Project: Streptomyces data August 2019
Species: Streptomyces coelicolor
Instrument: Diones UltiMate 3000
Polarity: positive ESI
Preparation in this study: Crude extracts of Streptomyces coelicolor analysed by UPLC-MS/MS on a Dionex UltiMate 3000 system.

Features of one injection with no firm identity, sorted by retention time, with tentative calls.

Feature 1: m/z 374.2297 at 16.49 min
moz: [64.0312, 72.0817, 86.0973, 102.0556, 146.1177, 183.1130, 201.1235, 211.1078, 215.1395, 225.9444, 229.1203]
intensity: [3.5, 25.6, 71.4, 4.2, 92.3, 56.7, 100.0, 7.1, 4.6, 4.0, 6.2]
Ion C17H32N3O6+, likely [M+H]+ of C17H31N3O6; structure open.
Assigned peaks: 72.0817 C4H10N+ | 86.0973 C5H12N+ | 102.0556 C4H8NO2+ | 146.1177 C7H16NO2+ | 183.1130 C9H15N2O2+ | 215.1395 C10H19N2O3+ | 229.1203 C10H17N2O4+

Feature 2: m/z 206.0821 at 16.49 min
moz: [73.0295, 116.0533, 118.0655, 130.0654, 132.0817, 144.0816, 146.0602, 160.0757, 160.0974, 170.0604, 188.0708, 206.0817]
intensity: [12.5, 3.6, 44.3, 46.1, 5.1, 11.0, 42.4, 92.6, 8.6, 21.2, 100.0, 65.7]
[M+H]+ of C11H11NO3, probably Indolelactic acid, O=C(O)C(O)Cc1c[nH]c2ccccc12. Likely class: Indoles and derivatives.
Chance of each structure for C11H11NO3 [M+H]+: Indolelactic acid, O=C(O)C(O)Cc1c[nH]c2ccccc12 0.90 | none of these 0.10
Assigned peaks: 73.0295 C3H5O2+ | 118.0655 C8H8N+ from *c1c[nH]c2ccccc12 | 130.0654 C9H8N+ indolylmethyl (quinolinium) | 132.0817 C9H10N+ from *Cc1c[nH]c2ccccc12 | 144.0816 C10H10N+ | 146.0602 C9H8NO+ | 160.0757 C10H10NO+ | 170.0604 C11H8NO+ | 188.0708 C11H10NO2+ | 206.0817 C11H12NO3+ precursor

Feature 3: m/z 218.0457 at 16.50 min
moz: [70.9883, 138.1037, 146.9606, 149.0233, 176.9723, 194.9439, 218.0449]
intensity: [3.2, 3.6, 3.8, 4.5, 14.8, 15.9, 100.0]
Reads as inorganic or metal-containing ion.

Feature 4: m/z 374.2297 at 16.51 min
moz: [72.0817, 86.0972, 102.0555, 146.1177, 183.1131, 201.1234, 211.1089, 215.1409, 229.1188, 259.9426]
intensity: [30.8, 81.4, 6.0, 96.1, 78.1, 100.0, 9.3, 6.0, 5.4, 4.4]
Ion C17H32N3O6+, likely [M+H]+ of C17H31N3O6; structure open.
Assigned peaks: 72.0817 C4H10N+ | 86.0972 C5H12N+ | 102.0555 C4H8NO2+ | 146.1177 C7H16NO2+ | 183.1131 C9H15N2O2+ | 211.1089 C10H15N2O3+ | 215.1409 C10H19N2O3+ | 229.1188 C10H17N2O4+

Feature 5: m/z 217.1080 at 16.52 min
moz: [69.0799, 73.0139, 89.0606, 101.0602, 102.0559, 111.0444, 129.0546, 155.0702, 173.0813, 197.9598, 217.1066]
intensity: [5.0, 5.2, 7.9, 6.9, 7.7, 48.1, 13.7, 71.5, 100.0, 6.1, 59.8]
Small ions: 101.0602 C5H9O2+, 89.0606 C4H9O2+.

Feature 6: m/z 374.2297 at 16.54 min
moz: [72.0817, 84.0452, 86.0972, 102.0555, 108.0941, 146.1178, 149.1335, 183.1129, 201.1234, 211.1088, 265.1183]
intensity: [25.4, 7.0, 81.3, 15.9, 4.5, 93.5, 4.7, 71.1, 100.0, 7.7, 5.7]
Ion C17H32N3O6+, likely [M+H]+ of C17H31N3O6; structure open.
Assigned peaks: 72.0817 C4H10N+ | 84.0452 C4H6NO+ | 86.0972 C5H12N+ | 102.0555 C4H8NO2+ | 146.1178 C7H16NO2+ | 149.1335 C11H17+ | 183.1129 C9H15N2O2+ | 211.1088 C10H15N2O3+

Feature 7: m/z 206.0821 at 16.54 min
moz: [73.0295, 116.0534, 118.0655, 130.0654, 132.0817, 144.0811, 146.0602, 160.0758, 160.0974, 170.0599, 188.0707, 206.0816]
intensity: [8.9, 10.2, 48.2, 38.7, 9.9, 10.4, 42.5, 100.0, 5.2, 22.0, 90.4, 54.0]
Tentative composition C11H12NO3+. This spectrum alone may not be enough to confirm it.
Chance of each structure for C11H11NO3 [M+H]+: Indolelactic acid, O=C(O)C(O)Cc1c[nH]c2ccccc12 0.41 | none of these 0.59
Assigned peaks: 73.0295 C3H5O2+ | 118.0655 C8H8N+ | 130.0654 C9H8N+ | 132.0817 C9H10N+ | 144.0811 C10H10N+ | 146.0602 C9H8NO+ | 160.0758 C10H10NO+ | 206.0816 C11H12NO3+ precursor

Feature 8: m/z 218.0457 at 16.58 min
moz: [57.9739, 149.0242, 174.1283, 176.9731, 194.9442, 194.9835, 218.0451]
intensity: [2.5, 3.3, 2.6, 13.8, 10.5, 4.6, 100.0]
Reads as inorganic or metal-containing ion.

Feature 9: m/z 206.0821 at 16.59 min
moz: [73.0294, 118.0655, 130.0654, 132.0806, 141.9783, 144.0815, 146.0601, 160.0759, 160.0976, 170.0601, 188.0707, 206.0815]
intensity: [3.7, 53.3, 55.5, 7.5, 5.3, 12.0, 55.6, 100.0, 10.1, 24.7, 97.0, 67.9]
Tentative composition C11H12NO3+. This spectrum alone may not be enough to confirm it.
Chance of each structure for C11H11NO3 [M+H]+: Indolelactic acid, O=C(O)C(O)Cc1c[nH]c2ccccc12 0.41 | none of these 0.59
Assigned peaks: 118.0655 C8H8N+ | 130.0654 C9H8N+ | 132.0806 C9H10N+ | 144.0815 C10H10N+ | 146.0601 C9H8NO+ | 160.0759 C10H10NO+ | 170.0601 C11H8NO+ | 206.0815 C11H12NO3+ precursor

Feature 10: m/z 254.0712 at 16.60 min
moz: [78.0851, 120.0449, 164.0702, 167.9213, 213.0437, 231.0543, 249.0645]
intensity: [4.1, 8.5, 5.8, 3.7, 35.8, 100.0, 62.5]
Reads as metal adduct ion.

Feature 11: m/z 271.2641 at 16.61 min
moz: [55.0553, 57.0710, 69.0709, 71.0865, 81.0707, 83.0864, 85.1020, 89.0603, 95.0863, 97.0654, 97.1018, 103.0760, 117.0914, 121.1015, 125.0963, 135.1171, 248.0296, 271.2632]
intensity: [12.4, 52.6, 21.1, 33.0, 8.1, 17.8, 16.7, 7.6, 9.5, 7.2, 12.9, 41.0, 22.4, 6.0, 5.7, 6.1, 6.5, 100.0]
Small ions: 117.0914 C6H13O2+, 103.0760 C5H11O2+, 97.1018 C7H13+, 89.0603 C4H9O2+, 85.1020 C6H13+, 83.0864 C6H11+, 71.0865 C5H11+, 69.0709 C5H9+.

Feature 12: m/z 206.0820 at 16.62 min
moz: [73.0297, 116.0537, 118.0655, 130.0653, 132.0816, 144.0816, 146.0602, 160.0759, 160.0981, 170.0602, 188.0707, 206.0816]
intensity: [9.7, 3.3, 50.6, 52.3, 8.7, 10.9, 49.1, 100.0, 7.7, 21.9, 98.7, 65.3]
[M+H]+ of C11H11NO3, probably Indolelactic acid, O=C(O)C(O)Cc1c[nH]c2ccccc12. Likely class: Indoles and derivatives.
Chance of each structure for C11H11NO3 [M+H]+: Indolelactic acid, O=C(O)C(O)Cc1c[nH]c2ccccc12 0.90 | none of these 0.10
Assigned peaks: 73.0297 C3H5O2+ | 118.0655 C8H8N+ from *c1c[nH]c2ccccc12 | 130.0653 C9H8N+ indolylmethyl (quinolinium) | 132.0816 C9H10N+ from *Cc1c[nH]c2ccccc12 | 144.0816 C10H10N+ | 146.0602 C9H8NO+ | 160.0759 C10H10NO+ | 170.0602 C11H8NO+ | 206.0816 C11H12NO3+ precursor

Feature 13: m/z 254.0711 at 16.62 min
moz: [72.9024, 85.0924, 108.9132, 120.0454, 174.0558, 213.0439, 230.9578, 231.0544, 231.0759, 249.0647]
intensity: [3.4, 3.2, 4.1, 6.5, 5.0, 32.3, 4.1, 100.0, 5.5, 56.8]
Reads as metal adduct ion.

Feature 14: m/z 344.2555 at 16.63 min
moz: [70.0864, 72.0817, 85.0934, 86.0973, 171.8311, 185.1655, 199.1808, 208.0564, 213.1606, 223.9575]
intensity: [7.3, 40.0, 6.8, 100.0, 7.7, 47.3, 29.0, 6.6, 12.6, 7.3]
[M+H]+ of C17H33N3O4; a weak lead is Val-Leu-Ile, CCC(C)C(NC(=O)C(CC(C)C)NC(=O)C(N)C(C)C)C(=O)O or something close to it.
Chance of each structure for C17H33N3O4 [M+H]+: Val-Ile-Ile, CCC(C)C(NC(=O)C(NC(=O)C(N)C(C)C)C(C)CC)C(=O)O 0.06 | Val-Ile-Leu, CCC(C)C(NC(=O)C(N)C(C)C)C(=O)NC(CC(C)C)C(=O)O 0.04 | Val-Leu-Ile, CCC(C)C(NC(=O)C(CC(C)C)NC(=O)C(N)C(C)C)C(=O)O 0.03 | none of these 0.87
Assigned peaks: 72.0817 C4H10N+ | 86.0973 C5H12N+ | 185.1655 C10H21N2O+ | 199.1808 C11H23N2O+ | 213.1606 C11H21N2O2+

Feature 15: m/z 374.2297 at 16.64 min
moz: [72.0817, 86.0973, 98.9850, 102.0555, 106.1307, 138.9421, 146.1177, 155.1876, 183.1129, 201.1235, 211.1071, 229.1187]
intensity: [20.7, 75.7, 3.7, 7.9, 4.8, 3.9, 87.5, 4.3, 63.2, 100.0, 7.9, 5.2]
Ion C17H32N3O6+, likely [M+H]+ of C17H31N3O6; structure open.
Assigned peaks: 72.0817 C4H10N+ | 86.0973 C5H12N+ | 102.0555 C4H8NO2+ | 146.1177 C7H16NO2+ | 229.1187 C10H17N2O4+

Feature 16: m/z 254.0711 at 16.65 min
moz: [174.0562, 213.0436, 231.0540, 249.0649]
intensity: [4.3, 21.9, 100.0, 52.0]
Reads as metal adduct ion.

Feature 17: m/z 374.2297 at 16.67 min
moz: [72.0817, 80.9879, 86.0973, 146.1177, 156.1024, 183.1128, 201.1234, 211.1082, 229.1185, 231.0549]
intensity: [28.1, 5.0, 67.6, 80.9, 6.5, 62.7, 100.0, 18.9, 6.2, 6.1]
Ion C17H32N3O6+, likely [M+H]+ of C17H31N3O6; structure open.
Assigned peaks: 72.0817 C4H10N+ | 86.0973 C5H12N+ | 146.1177 C7H16NO2+ | 156.1024 C8H14NO2+ | 211.1082 C10H15N2O3+

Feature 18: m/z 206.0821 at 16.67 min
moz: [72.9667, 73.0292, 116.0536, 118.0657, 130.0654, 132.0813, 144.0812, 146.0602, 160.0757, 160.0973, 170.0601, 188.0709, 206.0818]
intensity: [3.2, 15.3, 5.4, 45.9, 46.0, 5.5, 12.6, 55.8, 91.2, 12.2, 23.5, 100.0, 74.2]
[M+H]+ of C11H11NO3, probably Indolelactic acid, O=C(O)C(O)Cc1c[nH]c2ccccc12.
Chance of each structure for C11H11NO3 [M+H]+: Indolelactic acid, O=C(O)C(O)Cc1c[nH]c2ccccc12 0.90 | none of these 0.10
Assigned peaks: 73.0292 C3H5O2+ | 118.0657 C8H8N+ from *c1c[nH]c2ccccc12 | 130.0654 C9H8N+ indolylmethyl (quinolinium) | 132.0813 C9H10N+ from *Cc1c[nH]c2ccccc12 | 144.0812 C10H10N+ | 146.0602 C9H8NO+ | 160.0757 C10H10NO+ | 170.0601 C11H8NO+ | 188.0709 C11H10NO2+ | 206.0818 C11H12NO3+ precursor

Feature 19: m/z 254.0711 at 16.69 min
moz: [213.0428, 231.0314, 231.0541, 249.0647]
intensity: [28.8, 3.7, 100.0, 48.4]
Reads as metal adduct ion.

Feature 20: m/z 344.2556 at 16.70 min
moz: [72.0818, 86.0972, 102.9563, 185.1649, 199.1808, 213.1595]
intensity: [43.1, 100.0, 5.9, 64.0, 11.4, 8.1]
[M+H]+ of C17H33N3O4; a weak lead is Val-Leu-Ile, CCC(C)C(NC(=O)C(CC(C)C)NC(=O)C(N)C(C)C)C(=O)O or something close to it.
Chance of each structure for C17H33N3O4 [M+H]+: Val-Ile-Ile, CCC(C)C(NC(=O)C(NC(=O)C(N)C(C)C)C(C)CC)C(=O)O 0.06 | Val-Ile-Leu, CCC(C)C(NC(=O)C(N)C(C)C)C(=O)NC(CC(C)C)C(=O)O 0.04 | Val-Leu-Ile, CCC(C)C(NC(=O)C(CC(C)C)NC(=O)C(N)C(C)C)C(=O)O 0.03 | none of these 0.87
Assigned peaks: 72.0818 C4H10N+ | 86.0972 C5H12N+ | 199.1808 C11H23N2O+

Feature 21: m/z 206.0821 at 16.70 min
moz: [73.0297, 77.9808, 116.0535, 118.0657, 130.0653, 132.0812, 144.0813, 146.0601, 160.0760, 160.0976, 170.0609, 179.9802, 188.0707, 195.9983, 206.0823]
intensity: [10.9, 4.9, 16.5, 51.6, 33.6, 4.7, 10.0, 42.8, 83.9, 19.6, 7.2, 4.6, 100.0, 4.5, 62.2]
Tentative composition C11H12NO3+. This spectrum alone may not be enough to confirm it.
Chance of each structure for C11H11NO3 [M+H]+: Indolelactic acid, O=C(O)C(O)Cc1c[nH]c2ccccc12 0.41 | none of these 0.59
Assigned peaks: 73.0297 C3H5O2+ | 118.0657 C8H8N+ | 130.0653 C9H8N+ | 132.0812 C9H10N+ | 144.0813 C10H10N+ | 146.0601 C9H8NO+ | 160.0760 C10H10NO+ | 170.0609 C11H8NO+ | 206.0823 C11H12NO3+ precursor

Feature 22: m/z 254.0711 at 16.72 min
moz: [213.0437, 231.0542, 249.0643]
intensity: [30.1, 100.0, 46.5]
Reads as metal adduct ion.

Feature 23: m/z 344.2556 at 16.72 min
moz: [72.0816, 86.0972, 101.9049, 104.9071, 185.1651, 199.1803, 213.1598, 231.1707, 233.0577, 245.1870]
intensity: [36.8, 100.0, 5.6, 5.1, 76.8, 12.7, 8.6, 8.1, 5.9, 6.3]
[M+H]+ of C17H33N3O4; a weak lead is Val-Leu-Ile, CCC(C)C(NC(=O)C(CC(C)C)NC(=O)C(N)C(C)C)C(=O)O or something close to it. Likely class: Polypeptides.
Assigned peaks: 72.0816 C4H10N+ | 86.0972 C5H12N+ | 185.1651 C10H21N2O+ | 245.1870 C12H25N2O3+

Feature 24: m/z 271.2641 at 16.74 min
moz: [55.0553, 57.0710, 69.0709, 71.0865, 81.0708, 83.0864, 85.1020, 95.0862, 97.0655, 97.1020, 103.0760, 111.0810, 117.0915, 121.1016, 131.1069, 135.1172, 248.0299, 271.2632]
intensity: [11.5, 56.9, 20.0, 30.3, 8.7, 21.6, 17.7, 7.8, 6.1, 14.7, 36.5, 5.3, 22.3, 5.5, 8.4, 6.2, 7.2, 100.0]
Small ions: 117.0915 C6H13O2+, 103.0760 C5H11O2+, 97.1020 C7H13+, 85.1020 C6H13+, 83.0864 C6H11+, 71.0865 C5H11+, 69.0709 C5H9+.

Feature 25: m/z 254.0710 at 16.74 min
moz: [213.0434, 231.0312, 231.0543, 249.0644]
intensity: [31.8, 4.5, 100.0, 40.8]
Reads as metal adduct ion.
